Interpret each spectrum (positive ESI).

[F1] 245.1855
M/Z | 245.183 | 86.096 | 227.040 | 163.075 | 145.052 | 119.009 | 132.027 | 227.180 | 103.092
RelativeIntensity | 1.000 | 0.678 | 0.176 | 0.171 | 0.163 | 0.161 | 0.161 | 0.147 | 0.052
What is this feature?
The ion is C12H25N2O3+. This scan alone may not settle the call. tR 2.1 min.

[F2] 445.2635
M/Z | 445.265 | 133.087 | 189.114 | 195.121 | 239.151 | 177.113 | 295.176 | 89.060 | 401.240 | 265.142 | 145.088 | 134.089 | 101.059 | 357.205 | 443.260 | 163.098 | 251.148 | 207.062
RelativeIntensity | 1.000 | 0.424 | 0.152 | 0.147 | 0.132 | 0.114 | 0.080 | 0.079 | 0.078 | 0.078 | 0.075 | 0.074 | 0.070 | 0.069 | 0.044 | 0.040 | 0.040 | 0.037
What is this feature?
Ion C19H41O11+, likely [M+H]+ of C19H40O11; structure open. tR 2.5 min.
Peak assignments: 401.240 = C17H37O10+ (C2H4O lost) | 295.176 = C13H27O7+ (C6H14O4 lost) | 251.148 = C11H23O6+ (C8H18O5 lost) | 239.151 = C10H23O6+ | 195.121 = C8H19O5+ | 189.114 = C9H17O4+ | 177.113 = C8H17O4+ | 163.098 = C7H15O4+ | 145.088 = C7H13O3+ | 133.087 = C6H13O3+ | 101.059 = C5H9O2+ | 89.060 = C4H9O2+

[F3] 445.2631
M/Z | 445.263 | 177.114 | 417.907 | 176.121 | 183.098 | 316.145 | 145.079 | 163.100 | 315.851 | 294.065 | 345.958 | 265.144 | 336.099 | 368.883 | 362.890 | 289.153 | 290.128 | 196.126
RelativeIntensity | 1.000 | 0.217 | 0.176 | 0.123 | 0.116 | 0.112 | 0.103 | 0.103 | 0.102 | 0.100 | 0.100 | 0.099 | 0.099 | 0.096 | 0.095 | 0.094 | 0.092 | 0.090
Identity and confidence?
The ion is C19H41O11+. This scan alone may not settle the call. tR 2.5 min.

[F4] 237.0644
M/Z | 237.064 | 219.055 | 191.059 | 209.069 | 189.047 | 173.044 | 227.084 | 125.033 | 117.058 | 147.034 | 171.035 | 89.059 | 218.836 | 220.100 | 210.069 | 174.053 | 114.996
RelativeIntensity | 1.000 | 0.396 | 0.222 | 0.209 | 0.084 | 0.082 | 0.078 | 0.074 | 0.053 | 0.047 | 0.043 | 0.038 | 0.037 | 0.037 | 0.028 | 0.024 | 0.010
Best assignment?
The ion is C14H9N2O2+. This scan alone may not settle the call. tR 2.9 min.
Peak assignments: 237.064 = C14H9N2O2+ (precursor) | 209.069 = C13H9N2O+ (CO lost) | 191.059 = C13H7N2+ (CH2O2 lost)

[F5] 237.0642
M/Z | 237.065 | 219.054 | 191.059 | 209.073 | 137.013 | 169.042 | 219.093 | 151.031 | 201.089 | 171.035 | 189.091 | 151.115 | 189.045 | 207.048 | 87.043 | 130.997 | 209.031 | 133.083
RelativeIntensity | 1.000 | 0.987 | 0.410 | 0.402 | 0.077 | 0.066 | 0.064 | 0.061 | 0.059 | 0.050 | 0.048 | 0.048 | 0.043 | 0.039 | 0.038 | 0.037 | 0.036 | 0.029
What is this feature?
Reads as metal adduct ion. tR 3.0 min.

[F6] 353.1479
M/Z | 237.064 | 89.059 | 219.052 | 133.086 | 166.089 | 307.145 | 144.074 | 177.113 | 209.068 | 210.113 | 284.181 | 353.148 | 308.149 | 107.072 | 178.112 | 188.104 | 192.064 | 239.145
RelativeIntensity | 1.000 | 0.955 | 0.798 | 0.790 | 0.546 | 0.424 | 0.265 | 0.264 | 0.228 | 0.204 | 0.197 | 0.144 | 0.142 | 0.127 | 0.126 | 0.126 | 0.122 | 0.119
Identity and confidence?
Best ion formula, uncertain: C20H21N2O4+. This scan alone may not settle the call. tR 3.1 min.
Peak assignments: 353.148 = C20H21N2O4+ (precursor) | 307.145 = C19H19N2O2+ (CH2O2 lost) | 239.145 = C17H19O+ (C3H2N2O3 lost) | 237.064 = C14H9N2O2+ (C6H12O2 lost) | 210.113 = C11H16NO3+ (C9H5NO lost) | 192.064 = C10H10NO3+ (C10H11NO lost) | 107.072 = C4H11O3+

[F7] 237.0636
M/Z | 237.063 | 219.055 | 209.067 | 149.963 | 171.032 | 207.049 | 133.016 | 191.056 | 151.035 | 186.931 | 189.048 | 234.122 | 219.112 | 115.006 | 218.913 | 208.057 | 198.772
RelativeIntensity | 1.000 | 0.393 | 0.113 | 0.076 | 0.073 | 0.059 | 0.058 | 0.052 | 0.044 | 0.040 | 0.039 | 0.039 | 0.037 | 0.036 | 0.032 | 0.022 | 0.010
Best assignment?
Reads as metal adduct ion. tR 3.1 min.

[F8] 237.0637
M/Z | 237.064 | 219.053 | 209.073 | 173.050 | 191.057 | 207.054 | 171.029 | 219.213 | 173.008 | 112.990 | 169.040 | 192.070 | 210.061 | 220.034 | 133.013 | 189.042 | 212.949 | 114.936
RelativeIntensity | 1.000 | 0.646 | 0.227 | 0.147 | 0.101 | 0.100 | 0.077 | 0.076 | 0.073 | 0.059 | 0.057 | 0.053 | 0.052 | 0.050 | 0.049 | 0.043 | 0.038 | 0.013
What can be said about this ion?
Reads as metal adduct ion. tR 3.2 min.

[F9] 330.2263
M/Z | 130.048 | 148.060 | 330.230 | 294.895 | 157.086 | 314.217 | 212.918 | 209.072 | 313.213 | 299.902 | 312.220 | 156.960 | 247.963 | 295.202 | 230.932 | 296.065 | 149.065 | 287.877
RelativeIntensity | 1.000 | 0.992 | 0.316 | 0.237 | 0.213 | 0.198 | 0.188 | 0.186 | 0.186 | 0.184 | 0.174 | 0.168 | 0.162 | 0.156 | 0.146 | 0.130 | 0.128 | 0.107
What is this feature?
Best ion formula, uncertain: C17H32NO5+. Much of the strong signal is not assigned to this ion. tR 5.2 min.

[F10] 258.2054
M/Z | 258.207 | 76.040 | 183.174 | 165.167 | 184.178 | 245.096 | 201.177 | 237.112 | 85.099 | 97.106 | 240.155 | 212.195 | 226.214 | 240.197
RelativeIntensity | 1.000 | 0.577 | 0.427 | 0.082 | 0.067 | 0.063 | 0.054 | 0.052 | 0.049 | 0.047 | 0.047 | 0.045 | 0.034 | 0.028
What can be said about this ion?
Tentatively N-Lauroylglycine, CCCCCCCCCCCC(=O)NCC(=O)O or a related isomer (C14H27NO3, [M+H]+). This scan alone may not settle the call. tR 5.4 min.
Candidates for C14H27NO3 [M+H]+, with the chance of each: 64% N-Lauroylglycine, CCCCCCCCCCCC(=O)NCC(=O)O | 36% something else
Peak assignments: 258.207 = C14H28NO3+ (precursor) | 240.197 = C14H26NO2+ (H2O lost) | 183.174 = C12H23O+ (C2H5NO2 lost) | 76.040 = C2H6NO2+ (C12H22O lost)

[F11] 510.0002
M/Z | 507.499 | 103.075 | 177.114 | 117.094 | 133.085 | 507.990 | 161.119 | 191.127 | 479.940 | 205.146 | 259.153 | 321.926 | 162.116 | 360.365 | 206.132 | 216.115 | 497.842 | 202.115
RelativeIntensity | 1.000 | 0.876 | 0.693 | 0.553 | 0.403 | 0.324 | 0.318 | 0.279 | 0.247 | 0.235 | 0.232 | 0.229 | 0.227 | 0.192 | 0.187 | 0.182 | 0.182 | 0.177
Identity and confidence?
Not annotated. tR 5.6 min.

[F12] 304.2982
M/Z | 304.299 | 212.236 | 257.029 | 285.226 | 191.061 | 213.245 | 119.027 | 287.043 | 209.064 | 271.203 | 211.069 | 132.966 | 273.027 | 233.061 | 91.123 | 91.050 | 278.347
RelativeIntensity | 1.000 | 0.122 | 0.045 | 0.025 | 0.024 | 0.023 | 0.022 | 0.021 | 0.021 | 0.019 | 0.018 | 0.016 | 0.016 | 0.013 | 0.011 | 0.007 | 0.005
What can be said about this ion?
Best ion formula, uncertain: C21H38N+. tR 5.7 min.

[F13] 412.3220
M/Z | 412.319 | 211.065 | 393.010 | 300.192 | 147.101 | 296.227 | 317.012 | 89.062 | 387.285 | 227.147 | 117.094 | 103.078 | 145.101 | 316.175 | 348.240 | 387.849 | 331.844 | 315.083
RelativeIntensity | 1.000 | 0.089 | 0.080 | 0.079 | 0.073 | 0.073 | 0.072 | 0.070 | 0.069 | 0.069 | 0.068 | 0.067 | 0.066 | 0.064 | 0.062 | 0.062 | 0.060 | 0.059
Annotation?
Best ion formula, uncertain: C27H42NO2+. tR 5.7 min.

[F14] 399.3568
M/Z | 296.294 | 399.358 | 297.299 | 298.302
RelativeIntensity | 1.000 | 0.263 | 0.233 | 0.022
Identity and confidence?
Likely pendecamaine, CCCCCCCCCCCCCCCC(=O)NCCC[N+](C)(C)CC(=O)[O-] or a close isomer (C23H46N2O3, [M+H]+). Class: Carboxylic acids and derivatives. tR 5.8 min.
Candidates for C23H46N2O3 [M+H]+, with the chance of each: 80% pendecamaine, CCCCCCCCCCCCCCCC(=O)NCCC[N+](C)(C)CC(=O)[O-] | 20% something else
Peak assignments: 399.358 = C23H47N2O3+ (precursor) | 296.294 = C19H38NO+ (C4H9NO2 lost)

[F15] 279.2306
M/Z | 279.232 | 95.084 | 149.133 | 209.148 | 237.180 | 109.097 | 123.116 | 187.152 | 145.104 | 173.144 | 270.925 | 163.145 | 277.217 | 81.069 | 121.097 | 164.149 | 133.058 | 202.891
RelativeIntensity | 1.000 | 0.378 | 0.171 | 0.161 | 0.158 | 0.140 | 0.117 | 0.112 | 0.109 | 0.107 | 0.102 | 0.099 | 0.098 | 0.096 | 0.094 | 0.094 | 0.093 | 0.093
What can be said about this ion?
Best ion formula, uncertain: C18H31O2+. This scan alone may not settle the call. tR 5.9 min.

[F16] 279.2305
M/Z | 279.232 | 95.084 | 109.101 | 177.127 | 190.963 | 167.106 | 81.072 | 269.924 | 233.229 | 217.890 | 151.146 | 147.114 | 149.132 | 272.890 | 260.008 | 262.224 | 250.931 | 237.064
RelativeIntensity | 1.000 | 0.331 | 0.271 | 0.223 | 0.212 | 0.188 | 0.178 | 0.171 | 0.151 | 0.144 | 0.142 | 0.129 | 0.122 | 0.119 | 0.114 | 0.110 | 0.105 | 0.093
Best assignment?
Best ion formula, uncertain: C18H31O2+. tR 5.9 min.

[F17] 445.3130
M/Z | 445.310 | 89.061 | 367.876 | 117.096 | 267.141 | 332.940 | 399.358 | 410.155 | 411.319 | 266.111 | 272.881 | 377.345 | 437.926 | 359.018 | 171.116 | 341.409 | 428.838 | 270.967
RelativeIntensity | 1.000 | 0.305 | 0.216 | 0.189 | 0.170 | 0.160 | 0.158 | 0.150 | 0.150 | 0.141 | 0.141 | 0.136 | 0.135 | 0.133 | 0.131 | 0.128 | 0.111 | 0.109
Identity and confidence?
Low-mass fragments fit 89.061 C4H9O2+. Often a marker: 89.061 (polyethylene glycol unit); isomers are possible. tR 5.9 min.

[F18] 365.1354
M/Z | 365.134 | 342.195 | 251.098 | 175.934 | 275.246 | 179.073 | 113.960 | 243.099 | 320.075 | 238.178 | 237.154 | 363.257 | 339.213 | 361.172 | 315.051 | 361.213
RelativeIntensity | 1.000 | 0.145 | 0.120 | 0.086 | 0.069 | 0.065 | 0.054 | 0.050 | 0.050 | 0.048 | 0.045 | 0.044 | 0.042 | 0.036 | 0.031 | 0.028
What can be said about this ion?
The ion is C20H22NaO5+. This ion alone may not settle the call. tR 6.1 min.

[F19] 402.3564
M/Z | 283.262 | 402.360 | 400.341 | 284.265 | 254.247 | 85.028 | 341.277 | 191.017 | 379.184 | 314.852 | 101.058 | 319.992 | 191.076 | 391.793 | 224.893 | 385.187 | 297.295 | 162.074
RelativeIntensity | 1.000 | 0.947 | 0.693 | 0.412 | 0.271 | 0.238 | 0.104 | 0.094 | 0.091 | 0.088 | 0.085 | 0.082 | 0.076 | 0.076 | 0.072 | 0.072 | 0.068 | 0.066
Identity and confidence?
Tentatively 2-hexadecanoyloxyethyl-bis(2-hydroxyethyl)-methylazanium, CCCCCCCCCCCCCCCC(=O)OCC[N+](C)(CCO)CCO or a related isomer (C23H48NO4, [M]+). This scan alone may not settle the call. tR 6.1 min.
Candidates, with the chance of each: 64% 2-hexadecanoyloxyethyl-bis(2-hydroxyethyl)-methylazanium, CCCCCCCCCCCCCCCC(=O)OCC[N+](C)(CCO)CCO as [M]+ | 3% 2-[2-[2-(methylamino)ethoxy]ethoxy]ethyl hexadecanoate, CCCCCCCCCCCCCCCC(=O)OCCOCCOCCNC as [M+H]+ | 33% something else
Peak assignments: 402.360 = C23H48NO4+ (precursor) | 283.262 = C18H35O2+ (C5H13NO2 lost) | 254.247 = C16H32NO+ (C7H16O3 lost) | 101.058 = C5H9O2+ | 85.028 = C4H5O2+

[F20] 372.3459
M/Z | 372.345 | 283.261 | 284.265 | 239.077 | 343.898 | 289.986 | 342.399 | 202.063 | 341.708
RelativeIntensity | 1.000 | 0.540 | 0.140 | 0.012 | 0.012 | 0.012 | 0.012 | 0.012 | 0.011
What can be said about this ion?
Best ion formula, uncertain: C22H46NO3+. This scan alone may not settle the call. tR 6.2 min.
Peak assignments: 372.345 = C22H46NO3+ (precursor) | 283.261 = C18H35O2+ (C4H11NO lost)

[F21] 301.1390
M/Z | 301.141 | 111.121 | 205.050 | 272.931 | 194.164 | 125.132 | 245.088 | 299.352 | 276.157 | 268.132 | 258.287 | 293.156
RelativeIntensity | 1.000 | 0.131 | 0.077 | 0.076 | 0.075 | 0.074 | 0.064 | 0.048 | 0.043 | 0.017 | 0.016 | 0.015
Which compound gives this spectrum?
Best ion formula, uncertain: C16H22NaO4+. This ion alone may not settle the call. tR 6.2 min.

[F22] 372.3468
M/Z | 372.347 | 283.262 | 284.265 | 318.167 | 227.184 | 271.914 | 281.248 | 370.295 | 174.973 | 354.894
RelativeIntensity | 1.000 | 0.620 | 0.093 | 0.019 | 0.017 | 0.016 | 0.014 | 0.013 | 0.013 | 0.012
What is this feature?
Best ion formula, uncertain: C22H46NO3+. tR 6.3 min.
Peak assignments: 372.347 = C22H46NO3+ (precursor) | 283.262 = C18H35O2+ (C4H11NO lost)

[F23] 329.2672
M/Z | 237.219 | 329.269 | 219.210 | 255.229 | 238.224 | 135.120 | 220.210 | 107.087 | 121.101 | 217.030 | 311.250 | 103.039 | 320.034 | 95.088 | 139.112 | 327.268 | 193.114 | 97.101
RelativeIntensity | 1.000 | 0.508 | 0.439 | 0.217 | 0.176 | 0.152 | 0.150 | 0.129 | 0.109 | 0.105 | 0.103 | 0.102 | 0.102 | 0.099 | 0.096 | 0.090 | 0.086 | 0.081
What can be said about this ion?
A weak lead: MG 16:1, C19H36O4, [M+H]+. tR 6.7 min.
Peak assignments: 329.269 = C19H37O4+ (precursor) | 255.229 = C16H31O2+ (C3H6O2 lost) | 237.219 = C16H29O+ (C3H8O3 lost) | 219.210 = C16H27+ (C3H10O4 lost) | 139.112 = C9H15O+ (C10H22O3 lost) | 121.101 = C9H13+ | 107.087 = C8H11+ | 103.039 = C4H7O3+ | 97.101 = C7H13+

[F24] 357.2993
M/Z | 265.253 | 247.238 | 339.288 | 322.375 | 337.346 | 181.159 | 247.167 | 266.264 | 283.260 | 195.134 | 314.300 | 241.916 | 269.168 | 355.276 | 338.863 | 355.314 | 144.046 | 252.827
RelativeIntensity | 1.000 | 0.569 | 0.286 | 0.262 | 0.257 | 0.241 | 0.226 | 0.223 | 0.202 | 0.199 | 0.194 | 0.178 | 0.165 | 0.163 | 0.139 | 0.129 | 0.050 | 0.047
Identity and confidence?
Ion C21H41O4+, likely [M+H]+ of C21H40O4; structure open. Much of the strong signal is not assigned to this ion. tR 7.4 min.

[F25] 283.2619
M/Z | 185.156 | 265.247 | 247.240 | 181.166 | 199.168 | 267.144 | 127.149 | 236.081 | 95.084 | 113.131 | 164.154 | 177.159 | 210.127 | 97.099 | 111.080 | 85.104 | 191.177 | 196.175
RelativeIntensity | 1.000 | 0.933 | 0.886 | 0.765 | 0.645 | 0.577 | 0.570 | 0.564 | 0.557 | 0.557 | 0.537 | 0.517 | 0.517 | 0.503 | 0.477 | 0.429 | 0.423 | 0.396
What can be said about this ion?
The ion is C18H35O2+. tR 7.7 min.

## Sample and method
Species: Homo sapiens
Acquired on: maXis
Study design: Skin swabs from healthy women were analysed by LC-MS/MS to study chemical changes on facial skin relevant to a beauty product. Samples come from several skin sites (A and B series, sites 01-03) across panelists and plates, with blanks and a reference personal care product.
Clinical group: healthy
Method: C18 reverse phase, ESI positive, maXis
Material: facial skin swab
Extract: ethanol-water 1:1
Study: Shiseido skin samples
MassIVE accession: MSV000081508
